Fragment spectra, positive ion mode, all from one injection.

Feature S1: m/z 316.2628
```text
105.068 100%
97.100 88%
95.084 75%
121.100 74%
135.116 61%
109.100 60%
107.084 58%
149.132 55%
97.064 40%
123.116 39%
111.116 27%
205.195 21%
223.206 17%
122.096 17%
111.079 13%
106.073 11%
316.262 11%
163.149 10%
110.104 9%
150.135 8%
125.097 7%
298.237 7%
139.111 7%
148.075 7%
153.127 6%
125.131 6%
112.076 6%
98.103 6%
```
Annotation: Tentative composition C21H34NO+. (p = 0.51). Observed at 609 s.
Peaks: 316.262 precursor; 153.127 C10H17O+; 149.132 C11H17+; 148.075 C9H10NO+; 139.111 C9H15O+; 135.116 C10H15+; 125.131 C9H17+; 123.116 C9H15+; 122.096 C8H12N+; 121.100 C9H13+; 112.076 C6H10NO+; 111.116 C8H15+; 111.079 C7H11O+; 109.100 C8H13+; 107.084 C8H11+; 105.068 C8H9+; 97.100 C7H13+; 97.064 C6H9O+; 95.084 C7H11+

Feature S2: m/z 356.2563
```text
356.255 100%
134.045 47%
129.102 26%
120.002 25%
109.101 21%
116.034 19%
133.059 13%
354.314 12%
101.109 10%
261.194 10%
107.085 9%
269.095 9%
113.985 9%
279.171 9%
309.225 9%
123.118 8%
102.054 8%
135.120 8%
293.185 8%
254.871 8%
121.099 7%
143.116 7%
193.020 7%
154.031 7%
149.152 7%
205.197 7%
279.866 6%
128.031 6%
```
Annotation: Composition C21H35NNaO2+; not identified further. This ion alone may not settle the call. Some main peaks are unassigned, so the spectrum may be mixed. Observed at 610 s.

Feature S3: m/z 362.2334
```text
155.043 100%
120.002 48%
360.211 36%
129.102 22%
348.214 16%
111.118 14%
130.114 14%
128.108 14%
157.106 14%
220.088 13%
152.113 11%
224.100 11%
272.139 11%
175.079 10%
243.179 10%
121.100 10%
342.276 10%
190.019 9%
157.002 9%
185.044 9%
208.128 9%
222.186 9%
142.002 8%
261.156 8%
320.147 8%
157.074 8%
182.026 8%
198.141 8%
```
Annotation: Small ions: 121.100 C9H13+. Observed at 611 s.

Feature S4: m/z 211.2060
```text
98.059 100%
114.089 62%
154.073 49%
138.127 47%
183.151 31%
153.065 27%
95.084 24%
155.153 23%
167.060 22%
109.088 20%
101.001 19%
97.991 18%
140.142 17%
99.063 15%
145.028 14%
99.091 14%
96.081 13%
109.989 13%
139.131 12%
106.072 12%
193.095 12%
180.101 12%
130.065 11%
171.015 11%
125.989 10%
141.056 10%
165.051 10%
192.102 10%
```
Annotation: No annotation. Observed at 611 s.

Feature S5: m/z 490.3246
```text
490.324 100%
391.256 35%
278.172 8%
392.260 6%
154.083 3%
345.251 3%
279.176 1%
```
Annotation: C25H45N3NaO5+; most likely C25H45N3O5 as [M+Na]+. No structure assigned. (p = 0.79). Observed at 612 s.
Peaks: 490.324 precursor; 154.083 C6H13NNaO2+

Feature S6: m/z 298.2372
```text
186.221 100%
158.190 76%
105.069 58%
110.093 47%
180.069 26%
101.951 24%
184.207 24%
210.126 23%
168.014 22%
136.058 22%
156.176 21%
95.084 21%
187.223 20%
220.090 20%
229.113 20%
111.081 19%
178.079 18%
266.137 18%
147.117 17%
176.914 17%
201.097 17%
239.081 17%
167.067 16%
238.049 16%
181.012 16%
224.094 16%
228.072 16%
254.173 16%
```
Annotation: Composition C17H32NO3+; not identified further. Observed at 614 s.

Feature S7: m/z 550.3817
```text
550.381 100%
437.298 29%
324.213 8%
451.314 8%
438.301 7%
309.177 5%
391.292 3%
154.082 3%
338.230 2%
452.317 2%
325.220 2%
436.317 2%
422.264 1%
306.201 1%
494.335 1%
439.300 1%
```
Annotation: Tentative composition C28H53N3NaO6+. This ion alone may not settle the call. (p = 0.79). Observed at 618 s.

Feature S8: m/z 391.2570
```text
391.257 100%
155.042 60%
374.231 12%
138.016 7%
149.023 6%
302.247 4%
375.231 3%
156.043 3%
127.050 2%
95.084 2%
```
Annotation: Tentative composition C20H36N2NaO4+. (p = 0.66). Observed at 627 s.
Peaks: 391.257 precursor; 302.247 C20H32NO+ (H4NNaO3 lost); 155.042 C4H8N2NaO3+; 149.023 C8H5O3+

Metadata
Organism or sample type: Photorhabdus or Xenorhabdus
Mass spectrometer: impact
Preparation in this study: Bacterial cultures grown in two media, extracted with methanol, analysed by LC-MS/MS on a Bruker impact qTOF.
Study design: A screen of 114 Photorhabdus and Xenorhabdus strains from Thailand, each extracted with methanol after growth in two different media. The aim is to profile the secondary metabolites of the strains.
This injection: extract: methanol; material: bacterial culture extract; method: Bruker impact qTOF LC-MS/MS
Study: PhotoXeno Thai screen
Repository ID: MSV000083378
